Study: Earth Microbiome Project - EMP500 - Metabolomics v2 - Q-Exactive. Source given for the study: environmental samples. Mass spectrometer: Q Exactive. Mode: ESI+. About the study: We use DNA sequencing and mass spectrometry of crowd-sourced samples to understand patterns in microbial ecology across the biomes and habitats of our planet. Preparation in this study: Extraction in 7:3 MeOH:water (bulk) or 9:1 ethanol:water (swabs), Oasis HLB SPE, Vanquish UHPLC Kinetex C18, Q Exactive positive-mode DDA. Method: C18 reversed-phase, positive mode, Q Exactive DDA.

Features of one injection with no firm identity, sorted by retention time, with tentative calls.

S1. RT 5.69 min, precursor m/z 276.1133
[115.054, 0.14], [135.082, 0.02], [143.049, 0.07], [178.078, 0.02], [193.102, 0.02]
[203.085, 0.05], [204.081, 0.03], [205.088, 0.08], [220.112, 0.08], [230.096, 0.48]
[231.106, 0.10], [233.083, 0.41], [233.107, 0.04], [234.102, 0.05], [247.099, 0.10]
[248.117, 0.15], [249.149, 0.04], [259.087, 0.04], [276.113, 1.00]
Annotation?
C17H14N3O+; most likely C17H13N3O as [M+H]+. No structure assigned.

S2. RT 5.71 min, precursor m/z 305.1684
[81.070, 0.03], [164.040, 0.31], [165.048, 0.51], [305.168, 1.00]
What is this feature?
Ranked ion formulas (unconfirmed): C17H25N2OS+, score 0.73. If right, neutral C17H24N2OS, [M+H]+. If C17H25N2OS+: fragment formulas: 165.048 C8H9N2S+, 81.070 C6H9+.

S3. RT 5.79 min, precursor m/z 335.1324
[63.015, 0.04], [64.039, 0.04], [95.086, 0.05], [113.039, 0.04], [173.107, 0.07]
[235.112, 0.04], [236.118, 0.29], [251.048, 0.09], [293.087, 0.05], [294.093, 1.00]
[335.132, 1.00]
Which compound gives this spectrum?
Ranked ion formulas (unconfirmed): C19H19N4S+, score 0.53. If right, neutral C19H18N4S, [M+H]+. If C19H19N4S+: fragments: 236.118 C15H14N3+, 173.107 C11H13N2+, 113.039 C9H5+, 95.086 C7H11+.

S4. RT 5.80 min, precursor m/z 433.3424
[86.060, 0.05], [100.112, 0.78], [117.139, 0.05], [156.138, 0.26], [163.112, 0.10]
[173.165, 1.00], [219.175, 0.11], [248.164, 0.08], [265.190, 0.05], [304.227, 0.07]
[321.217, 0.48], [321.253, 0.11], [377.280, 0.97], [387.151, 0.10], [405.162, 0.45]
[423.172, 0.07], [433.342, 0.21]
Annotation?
[M+H]+ of C26H44N2O3, probably CCC(=O)NCCCCCCNC(=O)CCc1cc(C(C)(C)C)c(O)c(C(C)(C)C)c1. Likely class: Benzene and substituted derivatives. Estimated probability 0.80.
Peaks:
  m/z 86.060 C4H8NO+ from *CNC(=O)CC
  m/z 100.112 C6H14N+
  m/z 117.139 C6H17N2+
  m/z 156.138 C9H18NO+ from *CCCCCCNC(=O)CC
  m/z 163.112 C11H15O+
  m/z 173.165 C9H21N2O+ from *NCCCCCCNC(=O)CC
  m/z 219.175 C15H23O+ from *Cc1cc(C(C)(C)C)c(O)c(C(C)(C)C)c1
  m/z 248.164 C15H22NO2+
  m/z 265.190 C15H25N2O2+
  m/z 304.227 C19H30NO2+ from *CCNC(=O)CCc1cc(C(C)(C)C)c(O)c(C(C)(C)C)c1
  m/z 321.217 C18H29N2O3+
  m/z 321.253 C19H33N2O2+
  m/z 377.280 C22H37N2O3+ from *c1cc(CCC(=O)NCCCCCCNC(=O)CC)cc(C(C)(C)C)c1O
  m/z 433.342 C26H45N2O3+ (precursor)
Candidates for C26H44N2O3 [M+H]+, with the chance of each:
  CCC(=O)NCCCCCCNC(=O)CCc1cc(C(C)(C)C)c(O)c(C(C)(C)C)c1 (80%)
  something else (20%)

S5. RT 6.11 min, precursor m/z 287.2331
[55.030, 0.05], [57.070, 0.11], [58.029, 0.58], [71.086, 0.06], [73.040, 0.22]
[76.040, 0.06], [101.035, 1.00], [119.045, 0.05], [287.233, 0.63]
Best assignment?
C15H31N2O3+; most likely C15H30N2O3 as [M+H]+. No structure assigned. Estimated probability 0.78.
Peaks:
  m/z 55.030 C2H3N2+
  m/z 57.070 C4H9+
  m/z 58.029 C2H4NO+
  m/z 71.086 C5H11+
  m/z 73.040 C2H5N2O+
  m/z 76.040 C2H6NO2+
  m/z 101.035 C3H5N2O2+
  m/z 119.045 C3H7N2O3+
  m/z 287.233 C15H31N2O3+ (precursor)

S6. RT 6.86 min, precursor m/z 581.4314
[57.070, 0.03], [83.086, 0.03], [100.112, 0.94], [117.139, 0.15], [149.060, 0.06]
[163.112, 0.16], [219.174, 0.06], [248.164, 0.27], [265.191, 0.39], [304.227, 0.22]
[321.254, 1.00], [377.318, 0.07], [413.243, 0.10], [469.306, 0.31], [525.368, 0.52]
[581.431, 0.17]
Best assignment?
[M+H]+ of C36H56N2O4, probably CC(C)(C)c1cc(CCC(=O)NCCCCCCNC(=O)CCc2cc(C(C)(C)C)c(O)c(C(C)(C)C)c2)ccc1O. Likely class: Benzene and substituted derivatives. Estimated probability 0.71.
Peaks:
  m/z 100.112 C6H14N+
  m/z 117.139 C6H17N2+
  m/z 149.060 C9H9O2+
  m/z 163.112 C11H15O+ from *Cc1ccc(O)c(C(C)(C)C)c1
  m/z 219.174 C15H23O+ from *Cc1cc(C(C)(C)C)c(O)c(C(C)(C)C)c1
  m/z 248.164 C15H22NO2+ from *CCNC(=O)CCc1ccc(O)c(C(C)(C)C)c1
  m/z 265.191 C15H25N2O2+
  m/z 304.227 C19H30NO2+
  m/z 321.254 C19H33N2O2+ from *NCCCCCCNC(=O)CCc1ccc(O)c(C(C)(C)C)c1
  m/z 377.318 C23H41N2O2+ from *NCCCCCCNC(=O)CCc1cc(C(C)(C)C)c(O)c(C(C)(C)C)c1
  m/z 413.243 C24H33N2O4+
  m/z 469.306 C28H41N2O4+
  m/z 525.368 C32H49N2O4+
  m/z 581.431 C36H57N2O4+ (precursor)
Candidates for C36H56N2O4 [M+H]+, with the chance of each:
  CC(C)(C)c1cc(CCC(=O)NCCCCCCNC(=O)CCc2cc(C(C)(C)C)c(O)c(C(C)(C)C)c2)ccc1O (71%)
  something else (29%)

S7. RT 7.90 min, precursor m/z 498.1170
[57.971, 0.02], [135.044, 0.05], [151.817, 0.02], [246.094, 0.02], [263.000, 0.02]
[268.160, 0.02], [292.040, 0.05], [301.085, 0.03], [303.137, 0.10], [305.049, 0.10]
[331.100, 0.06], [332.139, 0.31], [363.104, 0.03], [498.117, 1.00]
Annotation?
Ranked ion formulas (unconfirmed): C20H24N3O10S+, score 0.28.

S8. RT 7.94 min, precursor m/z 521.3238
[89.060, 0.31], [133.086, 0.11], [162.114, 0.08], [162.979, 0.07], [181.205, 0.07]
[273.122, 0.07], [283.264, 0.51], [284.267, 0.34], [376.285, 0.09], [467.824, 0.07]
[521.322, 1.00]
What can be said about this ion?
Fragments with one fitting formula: 133.086 C6H13O3+, 89.060 C4H9O2+.

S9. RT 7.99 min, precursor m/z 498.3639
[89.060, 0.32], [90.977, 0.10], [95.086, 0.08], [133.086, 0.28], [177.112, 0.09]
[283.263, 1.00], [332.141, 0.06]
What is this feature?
Best ion formula, uncertain: C24H52NO9+. The call may need more than this one scan. Some main peaks are unassigned, so the spectrum may be mixed.

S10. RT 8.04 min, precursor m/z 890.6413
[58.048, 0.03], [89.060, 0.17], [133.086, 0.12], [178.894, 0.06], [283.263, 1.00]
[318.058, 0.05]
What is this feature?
Likely CCCCCCCCCCCCCCCC(=O)OCCOCCOCCOCCOCCOCCOCCOCCOCCOCCOCCOCCOCCOCCO or a close isomer (C44H88O16, [M+NH4]+). Estimated probability 0.72.
Peaks:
  m/z 89.060 C4H9O2+
  m/z 133.086 C6H13O3+
  m/z 283.263 C18H35O2+
Candidates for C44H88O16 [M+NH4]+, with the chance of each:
  CCCCCCCCCCCCCCCC(=O)OCCOCCOCCOCCOCCOCCOCCOCCOCCOCCOCCOCCOCCOCCO (72%)
  something else (28%)

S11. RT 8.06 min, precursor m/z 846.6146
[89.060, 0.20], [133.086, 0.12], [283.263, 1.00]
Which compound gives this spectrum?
Likely CCCCCCCCCCCCCCCC(=O)OCCOCCOCCOCCOCCOCCOCCOCCOCCOCCOCCOCCOCCO or a close isomer (C42H84O15, [M+NH4]+). Likely class: Fatty Acyls. Estimated probability 0.73.
Peaks:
  m/z 89.060 C4H9O2+
  m/z 133.086 C6H13O3+
  m/z 283.263 C18H35O2+
Candidates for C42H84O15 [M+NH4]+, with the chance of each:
  CCCCCCCCCCCCCCCC(=O)OCCOCCOCCOCCOCCOCCOCCOCCOCCOCCOCCOCCOCCO (73%)
  something else (27%)
